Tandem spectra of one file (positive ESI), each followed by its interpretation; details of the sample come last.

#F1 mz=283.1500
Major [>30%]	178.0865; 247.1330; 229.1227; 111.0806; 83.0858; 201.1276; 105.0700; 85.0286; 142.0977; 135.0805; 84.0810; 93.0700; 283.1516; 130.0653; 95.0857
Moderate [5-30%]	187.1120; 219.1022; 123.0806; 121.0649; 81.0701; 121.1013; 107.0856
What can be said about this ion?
Low-mass fragments fit 121.1013 C9H13+, 107.0856 C8H11+, 105.0700 C8H9+, 95.0857 C7H11+, 93.0700 C7H9+, 85.0286 C4H5O2+, 84.0810 C5H10N+, 83.0858 C6H11+, 81.0701 C6H9+. Often a marker: 84.0810 (lysine or pipecolate immonium); isomers are possible. No confident formula. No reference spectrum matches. Retention time: 147 s.

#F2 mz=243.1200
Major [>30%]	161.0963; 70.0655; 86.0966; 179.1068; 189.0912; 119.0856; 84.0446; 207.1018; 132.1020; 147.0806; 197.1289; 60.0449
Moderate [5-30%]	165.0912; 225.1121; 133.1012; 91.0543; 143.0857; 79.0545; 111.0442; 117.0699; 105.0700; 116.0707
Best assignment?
Low-mass fragments fit 143.0857 C11H11+, 133.1012 C10H13+, 119.0856 C9H11+, 117.0699 C9H9+, 105.0700 C8H9+, 91.0543 C7H7+, 86.0966 C5H12N+, 84.0446 C4H6NO+, 79.0545 C6H7+, 60.0449 C2H6NO+. Often a marker: 91.0543 (benzyl or tropylium), 86.0966 (leucine or isoleucine immonium), 84.0446 (glutamate or glutamine fragment); isomers are possible. No confident formula. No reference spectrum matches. Retention time: 114 s.

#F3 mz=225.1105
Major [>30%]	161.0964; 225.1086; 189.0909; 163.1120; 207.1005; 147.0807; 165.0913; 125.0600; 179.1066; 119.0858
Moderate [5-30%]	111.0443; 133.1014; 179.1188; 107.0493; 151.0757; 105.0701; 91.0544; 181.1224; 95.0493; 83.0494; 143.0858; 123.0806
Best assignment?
Losses from the precursor: H2O to 207.1005. Low-mass fragments fit 133.1014 C10H13+, 119.0858 C9H11+, 105.0701 C8H9+, 91.0544 C7H7+, 83.0494 C5H7O+. Often a marker: 91.0544 (benzyl or tropylium); isomers are possible. No confident formula. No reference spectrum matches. Retention time: 120 s.

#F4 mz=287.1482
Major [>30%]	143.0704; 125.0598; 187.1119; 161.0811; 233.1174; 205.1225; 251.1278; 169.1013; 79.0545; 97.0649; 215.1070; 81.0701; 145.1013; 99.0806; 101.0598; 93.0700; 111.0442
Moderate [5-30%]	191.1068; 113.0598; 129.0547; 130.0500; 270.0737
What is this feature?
Tentative composition C14H23O6+. Another ion of the same compound would help confirm this. (p = 0.79). Retention time: 110 s.
Peak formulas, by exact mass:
- 251.1278: C14H19O4+ (2 H2O lost)
- 233.1174: C14H17O3+ (3 H2O lost)
- 215.1070: C14H15O2+ (H8O4 lost)
- 205.1225: C13H17O2+ (CH6O4 lost)
- 191.1068: C12H15O2+ (C2H8O4 lost)
- 187.1119: C13H15O+ (CH8O5 lost)
- 169.1013: C13H13+ (CH10O6 lost)
- 161.0811: C7H13O4+ (C7H10O2 lost)
- 145.1013: C11H13+ (C3H10O6 lost)
- 143.0704: C7H11O3+ (C7H12O3 lost)
- 129.0547: C6H9O3+ (C8H14O3 lost)
- 125.0598: C7H9O2+ (C7H14O4 lost)
- 113.0598: C6H9O2+ (C8H14O4 lost)
- 111.0442: C6H7O2+ (C8H16O4 lost)
- 101.0598: C5H9O2+ (C9H14O4 lost)
- 99.0806: C6H11O+ (C8H12O5 lost)
- 97.0649: C6H9O+ (C8H14O5 lost)
- 93.0700: C7H9+ (C7H14O6 lost)
- 81.0701: C6H9+
- 79.0545: C6H7+

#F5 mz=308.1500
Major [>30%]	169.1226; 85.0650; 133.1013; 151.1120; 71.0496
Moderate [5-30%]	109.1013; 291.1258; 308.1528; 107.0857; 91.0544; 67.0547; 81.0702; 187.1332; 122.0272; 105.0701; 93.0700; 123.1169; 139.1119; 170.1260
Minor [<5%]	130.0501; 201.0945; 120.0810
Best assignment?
Tentative composition C16H22NO5+. This scan alone may not settle the call. (p = 0.74). Retention time: 123 s.
Peak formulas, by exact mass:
- 308.1528: C16H22NO5+ precursor
- 187.1332: C10H19O3+ (C6H3NO2 lost)
- 169.1226: C10H17O2+ (C6H5NO3 lost)
- 151.1120: C10H15O+ (C6H7NO4 lost)
- 139.1119: C9H15O+ (C7H7NO4 lost)
- 133.1013: C10H13+ (C6H9NO5 lost)
- 130.0501: C5H8NO3+ (C11H14O2 lost)
- 123.1169: C9H15+ (C7H7NO5 lost)
- 109.1013: C8H13+ (C8H9NO5 lost)
- 107.0857: C8H11+
- 105.0701: C8H9+
- 93.0700: C7H9+
- 91.0544: C7H7+
- 85.0650: C5H9O+
- 81.0702: C6H9+
- 71.0496: C4H7O+
- 67.0547: C5H7+

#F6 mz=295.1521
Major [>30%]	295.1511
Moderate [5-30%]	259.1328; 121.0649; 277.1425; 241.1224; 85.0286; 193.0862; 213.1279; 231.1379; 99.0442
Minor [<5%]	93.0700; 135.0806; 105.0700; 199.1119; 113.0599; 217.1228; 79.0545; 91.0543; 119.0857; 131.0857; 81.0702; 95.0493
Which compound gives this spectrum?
Ion formula C14H24NaO5+; adduct and structure open. Another ion of the same compound would help confirm this. (p = 0.97). Retention time: 150 s.
Peak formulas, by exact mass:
- 295.1511: C14H24NaO5+ precursor
- 277.1425: C14H22NaO4+ (H2O lost)
- 217.1228: C14H17O2+ (H7NaO3 lost)
- 199.1119: C14H15O+ (H9NaO4 lost)
- 193.0862: C11H13O3+ (C3H11NaO2 lost)
- 135.0806: C9H11O+ (C5H13NaO4 lost)
- 131.0857: C10H11+ (C4H13NaO5 lost)
- 121.0649: C8H9O+ (C6H15NaO4 lost)
- 119.0857: C9H11+ (C5H13NaO5 lost)
- 113.0599: C6H9O2+ (C8H15NaO3 lost)
- 105.0700: C8H9+ (C6H15NaO5 lost)
- 99.0442: C5H7O2+ (C9H17NaO3 lost)
- 95.0493: C6H7O+
- 93.0700: C7H9+
- 91.0543: C7H7+
- 85.0286: C4H5O2+
- 81.0702: C6H9+
- 79.0545: C6H7+

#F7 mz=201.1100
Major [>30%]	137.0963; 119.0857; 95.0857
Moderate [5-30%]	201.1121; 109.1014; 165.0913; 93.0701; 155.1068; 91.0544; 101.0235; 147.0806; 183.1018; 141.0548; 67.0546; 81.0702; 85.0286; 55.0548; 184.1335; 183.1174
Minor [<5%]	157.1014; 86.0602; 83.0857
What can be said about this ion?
No confident formula. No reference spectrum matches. Retention time: 155 s.

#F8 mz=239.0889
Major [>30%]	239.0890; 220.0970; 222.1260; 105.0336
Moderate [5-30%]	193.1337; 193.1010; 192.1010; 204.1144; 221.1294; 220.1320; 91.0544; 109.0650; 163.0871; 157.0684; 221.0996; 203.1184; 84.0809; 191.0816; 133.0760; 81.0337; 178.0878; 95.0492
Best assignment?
Low-mass fragments fit 133.0760 C8H9N2+, 84.0809 C5H10N+, 81.0337 C5H5O+. Often a marker: 84.0809 (lysine or pipecolate immonium); isomers are possible. No confident formula. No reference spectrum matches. Retention time: 86 s.

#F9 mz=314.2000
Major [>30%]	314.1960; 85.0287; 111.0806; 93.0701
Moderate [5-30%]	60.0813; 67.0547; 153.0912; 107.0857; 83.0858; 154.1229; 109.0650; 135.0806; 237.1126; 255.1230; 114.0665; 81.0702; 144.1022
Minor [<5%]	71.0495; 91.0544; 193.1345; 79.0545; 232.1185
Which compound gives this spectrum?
Low-mass fragments fit 107.0857 C8H11+, 93.0701 C7H9+, 91.0544 C7H7+, 85.0287 C4H5O2+, 83.0858 C6H11+, 81.0702 C6H9+, 79.0545 C6H7+, 71.0495 C4H7O+, 67.0547 C5H7+, 60.0813 C3H10N+. Often a marker: 85.0287 (the acylcarnitine marker); isomers are possible. No confident formula. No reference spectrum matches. Retention time: 141 s.

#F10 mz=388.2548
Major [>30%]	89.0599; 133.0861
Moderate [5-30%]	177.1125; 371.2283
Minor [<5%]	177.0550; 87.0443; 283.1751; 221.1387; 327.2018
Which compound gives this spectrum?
[M+NH4]+ of C16H34O9, probably Octaethylene glycol, OCCOCCOCCOCCOCCOCCOCCOCCO. (p = 0.75). Retention time: 117 s.
Peak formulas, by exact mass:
- 371.2283: C16H35O9+ (NH3 lost)
- 177.1125: C8H17O4+
- 177.0550: C10H9O3+
- 133.0861: C6H13O3+
- 89.0599: C4H9O2+
Ranked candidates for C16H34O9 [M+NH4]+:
- Octaethylene glycol, OCCOCCOCCOCCOCCOCCOCCOCCO (0.75)
- something else (0.25)

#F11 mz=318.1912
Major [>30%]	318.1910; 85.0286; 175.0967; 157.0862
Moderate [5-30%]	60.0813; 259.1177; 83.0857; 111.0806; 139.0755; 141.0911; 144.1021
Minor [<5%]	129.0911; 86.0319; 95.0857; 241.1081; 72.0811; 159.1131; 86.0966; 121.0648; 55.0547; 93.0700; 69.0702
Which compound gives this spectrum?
Tentatively the lipid CAR 8:1;O2 (C15H27NO6, [M+H]+). (p = 0.52). Retention time: 114 s.
Peak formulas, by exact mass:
- 318.1910: C15H28NO6+ precursor
- 259.1177: C12H19O6+ (C3H9N lost)
- 175.0967: C8H15O4+ (C7H13NO2 lost)
- 157.0862: C8H13O3+ (C7H15NO3 lost)
- 144.1021: C7H14NO2+ (C8H14O4 lost)
- 141.0911: C8H13O2+ (C7H15NO4 lost)
- 139.0755: C8H11O2+ (C7H17NO4 lost)
- 129.0911: C7H13O2+ (C8H15NO4 lost)
- 111.0806: C7H11O+
- 95.0857: C7H11+
- 85.0286: C4H5O2+
- 83.0857: C6H11+
- 60.0813: C3H10N+

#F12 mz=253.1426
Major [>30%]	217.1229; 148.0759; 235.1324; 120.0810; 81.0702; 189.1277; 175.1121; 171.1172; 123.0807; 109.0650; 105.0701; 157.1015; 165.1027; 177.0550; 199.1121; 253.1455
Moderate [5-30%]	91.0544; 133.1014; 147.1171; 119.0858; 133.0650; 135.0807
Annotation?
Losses from the precursor: H2O to 235.1324, 2 H2O to 217.1229, 3 H2O to 199.1121, CH2O2 + H2O to 189.1277. Low-mass fragments fit 147.1171 C11H15+, 133.1014 C10H13+, 120.0810 C8H10N+, 119.0858 C9H11+, 105.0701 C8H9+, 91.0544 C7H7+, 81.0702 C6H9+. Often a marker: 120.0810 (phenylalanine immonium), 91.0544 (benzyl or tropylium); isomers are possible. No confident formula. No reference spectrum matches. Retention time: 131 s.

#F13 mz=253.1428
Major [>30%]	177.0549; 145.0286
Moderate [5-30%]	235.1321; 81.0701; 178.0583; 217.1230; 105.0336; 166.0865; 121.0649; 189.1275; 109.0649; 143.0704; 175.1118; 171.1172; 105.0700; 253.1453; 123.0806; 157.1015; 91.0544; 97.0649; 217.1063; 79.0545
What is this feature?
Likely formula C14H20O4 ([M+H]+, ion C14H21O4+). (p = 0.88). Retention time: 110 s.
Peak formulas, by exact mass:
- 253.1453: C14H21O4+ precursor
- 235.1321: C14H19O3+ (H2O lost)
- 217.1230: C14H17O2+ (2 H2O lost)
- 189.1275: C13H17O+ (CH2O2 + H2O lost)
- 175.1118: C12H15O+ (C2H6O3 lost)
- 171.1172: C13H15+ (CH6O4 lost)
- 157.1015: C12H13+ (C2H8O4 lost)
- 143.0704: C7H11O3+ (C7H10O lost)
- 123.0806: C8H11O+ (C6H10O3 lost)
- 121.0649: C8H9O+ (C6H12O3 lost)
- 109.0649: C7H9O+ (C7H12O3 lost)
- 105.0700: C8H9+ (C6H12O4 lost)
- 105.0336: C7H5O+ (C7H16O3 lost)
- 97.0649: C6H9O+ (C8H12O3 lost)
- 91.0544: C7H7+ (C7H14O4 lost)
- 81.0701: C6H9+ (C8H12O4 lost)
- 79.0545: C6H7+ (C8H14O4 lost)

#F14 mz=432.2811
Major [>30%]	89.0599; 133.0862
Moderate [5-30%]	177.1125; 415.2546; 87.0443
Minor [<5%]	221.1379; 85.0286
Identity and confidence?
[M+NH4]+ of C18H38O10, probably Nonaethylene glycol, OCCOCCOCCOCCOCCOCCOCCOCCOCCO. (p = 0.88). Retention time: 125 s.
Peak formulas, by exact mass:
- 415.2546: C18H39O10+ (NH3 lost)
- 177.1125: C8H17O4+
- 133.0862: C6H13O3+
- 89.0599: C4H9O2+
- 87.0443: C4H7O2+
Ranked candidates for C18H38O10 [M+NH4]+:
- Nonaethylene glycol, OCCOCCOCCOCCOCCOCCOCCOCCOCCO (0.88)
- something else (0.12)

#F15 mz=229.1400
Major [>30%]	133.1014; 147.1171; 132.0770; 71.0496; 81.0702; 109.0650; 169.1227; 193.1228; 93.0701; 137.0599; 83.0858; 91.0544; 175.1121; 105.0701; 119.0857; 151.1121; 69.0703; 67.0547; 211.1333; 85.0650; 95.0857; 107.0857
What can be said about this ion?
No confident formula. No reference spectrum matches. Retention time: 125 s.

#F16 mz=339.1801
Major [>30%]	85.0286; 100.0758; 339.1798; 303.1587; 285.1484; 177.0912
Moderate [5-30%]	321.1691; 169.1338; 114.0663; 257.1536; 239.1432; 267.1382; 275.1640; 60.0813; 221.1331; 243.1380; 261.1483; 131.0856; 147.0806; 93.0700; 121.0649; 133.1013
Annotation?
Likely formula C18H26O6 ([M+H]+, ion C18H27O6+). (p = 0.82). Retention time: 156 s.
Peak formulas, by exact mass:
- 339.1798: C18H27O6+ precursor
- 321.1691: C18H25O5+ (H2O lost)
- 303.1587: C18H23O4+ (2 H2O lost)
- 285.1484: C18H21O3+ (3 H2O lost)
- 275.1640: C17H23O3+ (CH2O2 + H2O lost)
- 267.1382: C18H19O2+ (H8O4 lost)
- 261.1483: C16H21O3+ (C2H6O3 lost)
- 257.1536: C17H21O2+ (CH6O4 lost)
- 243.1380: C16H19O2+ (C2H8O4 lost)
- 239.1432: C17H19O+ (CH8O5 lost)
- 221.1331: C17H17+ (CH10O6 lost)
- 177.0912: C11H13O2+ (C7H14O4 lost)
- 147.0806: C10H11O+ (C8H16O5 lost)
- 133.1013: C10H13+
- 131.0856: C10H11+
- 121.0649: C8H9O+
- 93.0700: C7H9+
- 85.0286: C4H5O2+

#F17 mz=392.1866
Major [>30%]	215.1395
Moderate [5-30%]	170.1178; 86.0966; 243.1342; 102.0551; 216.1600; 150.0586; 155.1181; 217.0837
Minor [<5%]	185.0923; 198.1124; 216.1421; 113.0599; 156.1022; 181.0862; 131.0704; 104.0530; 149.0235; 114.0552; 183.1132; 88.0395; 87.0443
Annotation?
Low-mass fragments fit 102.0551 C4H8NO2+, 86.0966 C5H12N+. Often a marker: 86.0966 (leucine or isoleucine immonium); isomers are possible. No confident formula. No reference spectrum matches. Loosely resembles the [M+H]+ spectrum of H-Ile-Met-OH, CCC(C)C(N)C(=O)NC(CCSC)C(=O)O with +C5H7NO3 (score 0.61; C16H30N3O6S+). Retention time: 129 s.

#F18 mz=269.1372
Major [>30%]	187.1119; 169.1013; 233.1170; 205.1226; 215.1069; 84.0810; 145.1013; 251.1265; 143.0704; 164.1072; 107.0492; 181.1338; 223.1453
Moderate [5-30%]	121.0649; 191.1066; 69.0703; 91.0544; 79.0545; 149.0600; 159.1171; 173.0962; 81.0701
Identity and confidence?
Losses from the precursor: H2O to 251.1265, 2 H2O to 233.1170, 3 H2O to 215.1069. Low-mass fragments fit 169.1013 C13H13+, 159.1171 C12H15+, 145.1013 C11H13+, 91.0544 C7H7+, 84.0810 C5H10N+, 81.0701 C6H9+, 79.0545 C6H7+, 69.0703 C5H9+. Often a marker: 91.0544 (benzyl or tropylium), 84.0810 (lysine or pipecolate immonium); isomers are possible. No confident formula. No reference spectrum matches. Retention time: 110 s.

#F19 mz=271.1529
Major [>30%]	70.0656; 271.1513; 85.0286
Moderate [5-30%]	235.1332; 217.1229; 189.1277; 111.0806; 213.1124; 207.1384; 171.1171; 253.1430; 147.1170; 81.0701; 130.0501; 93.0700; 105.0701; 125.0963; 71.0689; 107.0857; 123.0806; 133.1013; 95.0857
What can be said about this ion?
Losses from the precursor: H2O to 253.1430. Ranked ion formulas (unconfirmed): C8H24N4O4P+ 0.59. If right, neutral C8H23N4O4P, [M+H]+. If C8H24N4O4P+: fragment formulas: 253.1430 C8H22N4O3P+, 213.1124 C5H18N4O3P+, 81.0701 C6H9+, 70.0656 C4H8N+. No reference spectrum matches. Retention time: 159 s.

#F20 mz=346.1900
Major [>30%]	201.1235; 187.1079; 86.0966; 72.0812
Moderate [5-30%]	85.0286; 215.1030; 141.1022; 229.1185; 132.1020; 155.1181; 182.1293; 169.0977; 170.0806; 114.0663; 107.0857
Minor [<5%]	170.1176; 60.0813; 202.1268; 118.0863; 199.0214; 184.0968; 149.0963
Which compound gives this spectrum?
Low-mass fragments fit 107.0857 C8H11+, 86.0966 C5H12N+, 85.0286 C4H5O2+, 72.0812 C4H10N+. Often a marker: 86.0966 (leucine or isoleucine immonium), 85.0286 (the acylcarnitine marker); isomers are possible. No confident formula. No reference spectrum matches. Retention time: 113 s.

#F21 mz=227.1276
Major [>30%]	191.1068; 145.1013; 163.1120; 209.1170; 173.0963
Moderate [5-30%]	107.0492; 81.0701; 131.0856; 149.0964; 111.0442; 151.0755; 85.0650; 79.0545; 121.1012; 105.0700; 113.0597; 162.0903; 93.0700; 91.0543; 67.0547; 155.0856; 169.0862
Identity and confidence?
Losses from the precursor: H2O to 209.1170, 2 H2O to 191.1068, 3 H2O to 173.0963, CH2O2 + H2O to 163.1120. Low-mass fragments fit 121.1012 C9H13+, 105.0700 C8H9+, 93.0700 C7H9+, 91.0543 C7H7+, 81.0701 C6H9+, 79.0545 C6H7+, 67.0547 C5H7+. No confident formula. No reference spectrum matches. Retention time: 109 s.

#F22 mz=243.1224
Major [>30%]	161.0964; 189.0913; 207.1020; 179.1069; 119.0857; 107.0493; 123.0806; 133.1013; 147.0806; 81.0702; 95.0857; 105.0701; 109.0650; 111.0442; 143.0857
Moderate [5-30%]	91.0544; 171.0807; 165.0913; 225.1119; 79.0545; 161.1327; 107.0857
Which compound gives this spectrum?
Losses from the precursor: 2 H2O to 207.1020, 3 H2O to 189.0913, CH2O2 + H2O to 179.1069, C6H10O5 to 81.0702. Low-mass fragments fit 133.1013 C10H13+, 119.0857 C9H11+, 107.0857 C8H11+, 105.0701 C8H9+, 95.0857 C7H11+, 91.0544 C7H7+, 81.0702 C6H9+, 79.0545 C6H7+. Often a marker: 91.0544 (benzyl or tropylium); isomers are possible. No confident formula. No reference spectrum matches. Retention time: 149 s.

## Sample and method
Species: Homo sapiens
MS platform: Q Exactive
Run details: material: urine; method: C18 positive ESI, Q Exactive; clinical group: healthy; extract: methanol
Study: Amerindians UrbanizationGradient
MassIVE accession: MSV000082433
